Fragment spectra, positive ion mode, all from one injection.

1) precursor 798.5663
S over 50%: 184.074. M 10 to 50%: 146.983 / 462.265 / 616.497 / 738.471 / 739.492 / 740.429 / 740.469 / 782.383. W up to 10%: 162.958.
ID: Ion C44H81NO9P+, likely [M+H]+ of C44H80NO9P; structure open. Likely class: Glycerophospholipids. RT = 388 s.
Peak assignments: 146.983: C4H4O4P+ | 184.074: C5H15NO4P+ | 462.265: C22H41NO7P+ | 739.492: C41H72O9P+ loss of C3H9N

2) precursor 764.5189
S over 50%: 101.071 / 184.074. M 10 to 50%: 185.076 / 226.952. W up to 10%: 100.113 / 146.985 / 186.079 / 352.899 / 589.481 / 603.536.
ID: Ion formula probably C43H75NO8P+. RT = 479 s.
Peak assignments: 100.113: C6H14N+ | 146.985: C4H4O4P+ | 184.074: C5H15NO4P+ | 589.481: C37H65O5+ | 603.536: C39H71O4+

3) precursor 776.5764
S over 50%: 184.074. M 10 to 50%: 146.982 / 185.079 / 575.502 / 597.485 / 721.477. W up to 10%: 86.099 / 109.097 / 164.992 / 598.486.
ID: Ion formula probably C42H83NO9P+. Likely class: Glycerophospholipids. RT = 389 s.
Peak assignments: 575.502: C37H67O4+

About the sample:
Organism or sample type: Mus musculus
Acquired on: impact
Run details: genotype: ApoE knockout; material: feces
Data set: ApoE-Knockout Mice Hypoxia Antibiotics
Repository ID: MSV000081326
